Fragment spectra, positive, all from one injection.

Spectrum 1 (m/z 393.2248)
70.0654 (13);
86.0966 (9);
138.8515 (6);
175.0231 (6);
236.9878 (7);
375.2150 (307) [C20H32NaO5+ loss of H2O];
376.2181 (34);
393.2254 (1000) [precursor]
Interpretation: Tentatively 6-keto-PGF1a, CCCCCC(O)C=CC1C(O)CC(O)C1CC(=O)CCCCC(=O)O (C20H34O6, [M+Na]+). Retention 3.9 min.
Ranked candidates for C20H34O6 [M+Na]+: 6-keto-PGF1a, CCCCCC(O)C=CC1C(O)CC(O)C1CC(=O)CCCCC(=O)O 0.70; grayanotoxin III, CC1(O)CC23CC(O)C4(O)C(CC(O)C4(C)C)C(C)(O)C2CCC1C3O 0.05; CC1(O)CC23CC1CCC2C(C)(O)C1CC(O)C(C)(C)C1(O)C(O)C3O 0.04; Kalmanol, CC1(O)CC2(O)CC(O)C3(O)C(CC(O)C3(C)C)C(C)(O)C3CCC1C32 0.03; none of these 0.18

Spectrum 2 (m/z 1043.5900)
70.0655 (1000) [C4H8N+];
72.0813 (77) [C4H10N+];
84.0446 (128) [C4H6NO+];
84.0809 (100) [C5H10N+];
86.0964 (661) [C5H12N+];
101.0711 (73) [C4H9N2O+];
120.0808 (77) [C8H10N+];
126.0221 (118);
129.0012 (55);
129.0656 (70) [C5H9N2O2+];
129.1021 (98) [C6H13N2O+];
146.0932 (235) [C5H12N3O2+];
155.0825 (78) [C7H11N2O2+];
159.0914 (78) [C10H11N2+];
161.0247 (50);
183.1494 (794) [C10H19N2O+];
211.1435 (460) [C11H19N2O2+];
239.1151 (123);
257.1246 (88) [C10H17N4O4+];
271.1771 (79) [C12H23N4O3+];
767.6498 (70);
942.9735 (66)
Interpretation: Best ion formula, uncertain: C49H79N12O13+. Another ion of the same compound would help confirm this. Retention 3.7 min.

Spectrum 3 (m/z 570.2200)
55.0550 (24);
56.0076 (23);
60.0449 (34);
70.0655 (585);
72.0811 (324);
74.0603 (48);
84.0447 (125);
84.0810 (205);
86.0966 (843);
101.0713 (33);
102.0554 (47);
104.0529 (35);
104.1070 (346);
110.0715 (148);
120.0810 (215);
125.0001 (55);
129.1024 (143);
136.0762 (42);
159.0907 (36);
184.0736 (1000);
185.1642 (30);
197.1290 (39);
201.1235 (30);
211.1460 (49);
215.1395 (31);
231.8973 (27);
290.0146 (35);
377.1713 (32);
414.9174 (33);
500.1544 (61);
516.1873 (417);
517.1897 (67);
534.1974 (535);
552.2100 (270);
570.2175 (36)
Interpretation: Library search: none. Formula candidates: C27H32N5O9+, score 0.15. Mass differences fit H2O to 552.2100, 3 H2O to 516.1873. Low-mass fragments fit 129.1024 C6H13N2O+, 120.0810 C8H10N+, 110.0715 C5H8N3+, 104.1070 C5H14NO+, 86.0966 C5H12N+, 84.0810 C5H10N+, 84.0447 C4H6NO+, 72.0811 C4H10N+, 70.0655 C4H8N+. Retention 3.7 min.

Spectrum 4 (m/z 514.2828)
70.0655 (127) [C4H8N+];
72.0811 (45) [C4H10N+];
84.0809 (73) [C5H10N+];
86.0966 (229) [C5H12N+];
95.0855 (66) [C7H11+];
121.1011 (54) [C9H13+];
126.0221 (608) [C2H8NO3S+];
129.1024 (54);
143.0861 (56) [C11H11+];
145.1012 (50) [C11H13+];
157.1015 (81) [C12H13+];
159.1175 (69) [C12H15+];
169.1014 (57) [C13H13+];
183.1169 (74) [C14H15+];
185.1327 (49) [C14H17+];
197.1322 (54) [C15H17+];
199.1484 (141) [C15H19+];
208.0640 (78) [C7H14NO4S+];
209.1329 (144) [C16H17+];
211.1489 (79) [C16H19+];
223.1482 (66) [C17H19+];
225.1640 (86) [C17H21+];
227.1434 (288) [C16H19O+];
235.1483 (201) [C18H19+];
253.1589 (218) [C18H21O+];
307.2422 (62) [C23H31+];
317.2265 (337) [C24H29+];
335.2372 (1000) [C24H31O+];
336.2406 (101);
353.2479 (329) [C24H33O2+];
371.2597 (50) [C24H35O3+];
378.1727 (63);
460.2524 (283) [C26H38NO4S+ loss of 3 H2O];
478.2627 (295) [C26H40NO5S+ loss of 2 H2O];
479.2648 (48);
496.2729 (119) [C26H42NO6S+ loss of H2O]
Interpretation: Tentatively 7-oxo-taurodeoxycholate, CC(CCC(=O)NCCS(=O)(=O)O)C1CCC2C3C(=O)CC4CC(O)CCC4(C)C3CC(O)C12C (C26H43NO7S, [M+H]+). Retention 3.8 min.
Ranked candidates for C26H43NO7S [M+H]+: 7-oxo-taurodeoxycholate, CC(CCC(=O)NCCS(=O)(=O)O)C1CCC2C3C(=O)CC4CC(O)CCC4(C)C3CC(O)C12C 0.54; none of these 0.46

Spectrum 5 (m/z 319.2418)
67.0545 (22) [C5H7+];
81.0701 (20) [C6H9+];
85.0650 (19);
95.0856 (52) [C7H11+];
105.0697 (12) [C8H9+];
107.0856 (22) [C8H11+];
109.1012 (15) [C8H13+];
121.1012 (24) [C9H13+];
133.1008 (12) [C10H13+];
145.1007 (13) [C11H13+];
155.0871 (13);
157.1017 (13) [C12H13+];
159.1174 (45) [C12H15+];
161.1322 (14) [C12H17+];
169.1015 (16) [C13H13+];
171.1175 (18) [C13H15+];
173.1330 (13) [C13H17+];
181.1013 (13) [C14H13+];
181.9794 (78);
183.1168 (17) [C14H15+];
195.1168 (23) [C15H15+];
199.9901 (147);
209.1324 (134) [C16H17+];
211.1482 (45) [C16H19+];
213.1652 (13);
223.1484 (112) [C17H19+ loss of C7H12];
225.1649 (16) [C17H21+ loss of C7H10];
235.1483 (18) [C18H19+ loss of C6H12];
237.1644 (48) [C18H21+ loss of C6H10];
249.1644 (24) [C19H21+ loss of C5H10];
263.1791 (51) [C20H23+ loss of C4H8];
269.1225 (13);
277.1957 (22) [C21H25+ loss of C3H6];
278.1284 (42);
287.1348 (11);
319.2424 (1000) [precursor]
Interpretation: Best ion formula, uncertain: C24H31+. A better scan would help confirm this. Retention 3.8 min.

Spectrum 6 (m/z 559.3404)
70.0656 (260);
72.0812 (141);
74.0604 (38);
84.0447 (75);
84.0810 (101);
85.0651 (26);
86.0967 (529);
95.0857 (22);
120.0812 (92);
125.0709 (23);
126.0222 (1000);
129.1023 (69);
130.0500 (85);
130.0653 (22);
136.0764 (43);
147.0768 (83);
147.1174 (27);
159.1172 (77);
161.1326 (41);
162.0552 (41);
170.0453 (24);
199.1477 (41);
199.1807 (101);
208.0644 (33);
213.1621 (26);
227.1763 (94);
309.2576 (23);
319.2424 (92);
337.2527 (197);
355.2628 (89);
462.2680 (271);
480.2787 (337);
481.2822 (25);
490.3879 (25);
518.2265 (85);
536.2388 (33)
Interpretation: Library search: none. Formula candidates: C28H51N2O7S+, score 0.10. Low-mass fragments fit 159.1172 C12H15+, 147.0768 C5H11N2O3+, 130.0500 C5H8NO3+, 129.1023 C6H13N2O+, 120.0812 C8H10N+, 86.0967 C5H12N+, 84.0810 C5H10N+, 84.0447 C4H6NO+, 72.0812 C4H10N+, 70.0656 C4H8N+. Retention 3.8 min.

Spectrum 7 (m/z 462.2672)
81.0700 (76) [C6H9+];
85.0649 (57) [C5H9O+];
95.0856 (66) [C7H11+];
105.0700 (84) [C8H9+];
107.0856 (83) [C8H11+];
109.1013 (57) [C8H13+];
119.0857 (88) [C9H11+];
121.1013 (74) [C9H13+];
126.0221 (1000) [C2H8NO3S+];
131.0857 (65) [C10H11+];
133.1013 (111) [C10H13+];
135.1168 (57) [C10H15+];
145.1013 (121) [C11H13+];
147.1170 (190) [C11H15+];
149.1328 (70) [C11H17+];
157.1015 (83) [C12H13+];
159.1170 (348) [C12H15+];
161.1326 (288) [C12H17+];
171.1170 (59) [C13H15+];
173.1326 (123) [C13H17+];
175.1121 (92) [C12H15O+];
175.1483 (120) [C13H19+];
185.1326 (154) [C14H17+];
189.1277 (61) [C13H17O+];
199.1483 (241) [C15H19+];
208.0640 (242) [C7H14NO4S+];
209.1327 (123) [C16H17+];
211.1482 (69) [C16H19+];
213.1641 (202) [C16H21+];
223.1486 (121) [C17H19+];
227.1436 (86) [C16H19O+];
227.1793 (93) [C17H23+];
241.1591 (77) [C17H21O+];
319.2421 (312) [C24H31+];
337.2527 (464) [C24H33O+];
462.2675 (533) [precursor]
Interpretation: Best ion formula, uncertain: C26H40NO4S+. Retention 3.9 min.

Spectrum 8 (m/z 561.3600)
70.0656 (428) [C4H8N+];
72.0810 (171) [C4H10N+];
84.0446 (64) [C4H6NO+];
84.0812 (106) [C5H10N+];
85.0650 (36);
86.0966 (566) [C5H12N+];
102.0551 (33);
110.0715 (29);
120.0809 (139) [C8H10N+];
126.0222 (1000) [C2H8NO3S+];
127.0254 (37);
128.0175 (28);
129.1025 (110) [C6H13N2O+];
136.0757 (29);
145.9785 (29);
149.1325 (32);
159.1169 (133) [C12H15+];
161.1328 (64) [C12H17+];
177.1284 (30);
208.0645 (64) [C7H14NO4S+];
231.8703 (31);
274.3190 (28);
312.1906 (31);
319.2420 (51) [C16H35N2O2S+];
327.9746 (30);
328.1380 (32);
337.2543 (200);
338.2572 (36);
350.8965 (28);
355.2642 (57);
462.2686 (203) [C26H40NO4S+ loss of C2H13NO3];
463.2727 (46);
480.2793 (352) [C26H42NO5S+ loss of C2H11NO2];
481.2827 (158);
492.4045 (121);
542.7094 (28)
Interpretation: Best ion formula, uncertain: C28H53N2O7S+. Class: Steroids and steroid derivatives. Retention 3.7 min.
Ranked candidates for C28H49NO7S [M+NH4]+: CCC1C(O)C2C3CCC(C(C)CCC(=O)NCCS(=O)(=O)O)C3(C)CC(O)C2C2(C)CCC(O)CC12 0.10; COC1(OC)CCC2(C)C(CC(O)C3C2CCC2(C)C(C(C)CCC(=O)NCCS(=O)(=O)O)CCC32)C1 (in silico) 0.06; none of these 0.84

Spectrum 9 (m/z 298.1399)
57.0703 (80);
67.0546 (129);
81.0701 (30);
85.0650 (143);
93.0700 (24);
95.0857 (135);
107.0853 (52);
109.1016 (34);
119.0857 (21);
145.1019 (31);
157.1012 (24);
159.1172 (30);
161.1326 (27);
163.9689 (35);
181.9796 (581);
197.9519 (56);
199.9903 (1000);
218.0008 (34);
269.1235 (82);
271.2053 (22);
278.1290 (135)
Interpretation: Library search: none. No formula scored well. Low-mass fragments fit 107.0853 C8H11+, 95.0857 C7H11+, 85.0650 C5H9O+, 67.0546 C5H7+, 57.0703 C4H9+. Retention 3.8 min.

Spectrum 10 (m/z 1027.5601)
70.0655 (1000) [C4H8N+];
72.0812 (112) [C4H10N+];
84.0445 (221) [C4H6NO+];
84.0810 (524) [C5H10N+];
86.0966 (591) [C5H12N+];
101.0713 (70) [C4H9N2O+];
106.0181 (49);
110.0719 (96);
120.0809 (54) [C8H10N+];
120.8562 (53);
126.0221 (502) [C2H8NO3S+];
129.1021 (516) [C6H13N2O+];
136.0758 (317) [C8H10NO+];
197.1325 (57) [C15H17+];
201.1228 (126) [C9H17N2O3+];
209.1331 (879) [C16H17+];
210.1355 (70);
277.1181 (64) [C14H17N2O4+];
279.1326 (100);
333.2212 (237);
351.2328 (255);
476.2493 (434);
494.2589 (235);
512.2659 (91)
Interpretation: C52H87N2O14S2+; most likely C26H43NO7S as [2M+H]+. No structure assigned. Class: Steroids and steroid derivatives. Another ion of the same compound would help confirm this. Retention 3.7 min.

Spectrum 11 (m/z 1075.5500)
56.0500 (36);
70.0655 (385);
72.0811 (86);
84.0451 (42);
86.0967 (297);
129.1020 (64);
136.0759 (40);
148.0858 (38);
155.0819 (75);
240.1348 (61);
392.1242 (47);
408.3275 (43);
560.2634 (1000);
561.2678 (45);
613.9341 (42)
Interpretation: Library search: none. No formula scored well. Low-mass fragments fit 155.0819 C7H11N2O2+, 86.0967 C5H12N+, 72.0811 C4H10N+, 70.0655 C4H8N+. Retention 3.8 min.

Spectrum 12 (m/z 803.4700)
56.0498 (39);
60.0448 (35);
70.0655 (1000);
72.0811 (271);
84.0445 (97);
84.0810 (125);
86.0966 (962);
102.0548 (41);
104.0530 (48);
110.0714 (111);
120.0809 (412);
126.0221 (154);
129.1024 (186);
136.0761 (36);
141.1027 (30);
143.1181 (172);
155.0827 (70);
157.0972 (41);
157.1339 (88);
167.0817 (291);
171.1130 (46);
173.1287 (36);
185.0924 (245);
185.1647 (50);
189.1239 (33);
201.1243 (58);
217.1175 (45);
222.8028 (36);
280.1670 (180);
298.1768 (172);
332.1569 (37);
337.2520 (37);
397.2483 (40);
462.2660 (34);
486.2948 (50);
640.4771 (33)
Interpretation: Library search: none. No formula scored well. Low-mass fragments fit 167.0817 C8H11N2O2+, 157.1339 C8H17N2O+, 143.1181 C7H15N2O+, 129.1024 C6H13N2O+, 120.0809 C8H10N+, 110.0714 C5H8N3+, 86.0966 C5H12N+, 84.0810 C5H10N+, 84.0445 C4H6NO+, 72.0811 C4H10N+, 70.0655 C4H8N+. Retention 3.7 min.

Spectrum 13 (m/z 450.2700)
70.0655 (124) [C4H8N+];
81.0701 (159) [C6H9+];
86.0965 (148) [C5H12N+];
93.0699 (166) [C7H9+];
95.0857 (141) [C7H11+];
105.0699 (151) [C8H9+];
107.0856 (240) [C8H11+];
109.1014 (120) [C8H13+];
119.0856 (214) [C9H11+];
121.1016 (236) [C9H13+];
126.0220 (990) [C2H8NO3S+];
133.1011 (214) [C10H13+];
135.1168 (609) [C10H15+];
145.1014 (130) [C11H13+];
147.1170 (817) [C11H15+];
149.1329 (365) [C11H17+];
159.1173 (151) [C12H15+];
161.1327 (1000) [C12H17+];
163.1122 (111) [C11H15O+];
173.1328 (112) [C13H17+];
175.1485 (295) [C13H19+];
177.1278 (292) [C12H17O+];
187.1479 (106) [C14H19+];
189.1639 (91) [C14H21+];
199.1487 (92) [C15H19+];
201.1637 (348) [C15H21+];
208.0637 (158) [C7H14NO4S+];
211.1472 (78);
215.1436 (83) [C15H19O+];
215.1800 (114) [C16H23+];
283.2422 (417) [C21H31+];
288.1269 (142) [C13H22NO4S+];
302.1420 (95) [C14H24NO4S+];
307.2421 (274) [C23H31+];
325.2524 (621) [C23H33O+];
450.2679 (969) [precursor]
Interpretation: Tentatively CC(CC(=O)NCCS(=O)(=O)O)C1CCC2C3C(O)CC4CC(O)CCC4(C)C3CCC12C or a related isomer (C25H43NO6S, [M+H-2H2O]+). Class: Steroids and steroid derivatives. Retention 3.7 min.

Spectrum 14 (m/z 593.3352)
70.0654 (176) [C4H8N+];
72.0811 (85) [C4H10N+];
84.0446 (78) [C4H6NO+];
84.0810 (66) [C5H10N+];
86.0966 (250) [C5H12N+];
110.0712 (58) [C5H8N3+];
120.0810 (78) [C8H10N+];
129.1024 (85) [C6H13N2O+];
136.0765 (20);
159.0917 (25);
215.1413 (22);
271.1437 (22);
285.1592 (67) [C17H21N2O2+];
343.1659 (404) [C19H23N2O4+];
344.1735 (1000) [C19H24N2O4+•];
345.1765 (138);
468.2488 (135) [C26H34N3O5+];
469.2563 (66);
593.3340 (213) [precursor]
Interpretation: C33H45N4O6+; most likely C33H44N4O6 as [M+H]+. No structure assigned. Class: Tetrapyrroles and derivatives. Retention 3.8 min.
Ranked candidates for C33H44N4O6 [M+H]+: CCC1=C(C)C(Cc2[nH]c(C=C3N=C(CC4NC(=O)C(C)C4CC)C(C)=C3CCC(=O)O)c(CCC(=O)O)c2C)NC1=O (in silico) 0.16; none of these 0.84

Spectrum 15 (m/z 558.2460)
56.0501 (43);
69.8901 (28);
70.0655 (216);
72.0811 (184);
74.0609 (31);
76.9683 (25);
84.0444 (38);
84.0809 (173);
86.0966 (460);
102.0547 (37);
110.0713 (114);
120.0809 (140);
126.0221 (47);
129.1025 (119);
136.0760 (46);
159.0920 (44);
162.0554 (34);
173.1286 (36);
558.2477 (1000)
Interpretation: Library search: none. No formula scored well. Low-mass fragments fit 173.1286 C8H17N2O2+, 159.0920 C10H11N2+, 136.0760 C8H10NO+, 129.1025 C6H13N2O+, 120.0809 C8H10N+, 110.0713 C5H8N3+, 102.0547 C4H8NO2+, 86.0966 C5H12N+, 84.0809 C5H10N+, 84.0444 C4H6NO+, 72.0811 C4H10N+, 70.0655 C4H8N+, 56.0501 C3H6N+. Retention 3.9 min.

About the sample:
Sample origin: Mus musculus
MS platform: Q Exactive
Preparation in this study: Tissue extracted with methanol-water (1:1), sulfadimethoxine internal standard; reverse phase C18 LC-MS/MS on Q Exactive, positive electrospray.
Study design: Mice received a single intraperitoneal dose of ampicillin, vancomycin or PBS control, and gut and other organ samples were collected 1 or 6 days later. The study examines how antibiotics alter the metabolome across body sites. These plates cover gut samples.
This injection: material: duodenum; extract: methanol-water (1:1); method: reverse phase C18, positive ESI, Q Exactive
Data set: ABX 3D Mouse Plates 1-16
MassIVE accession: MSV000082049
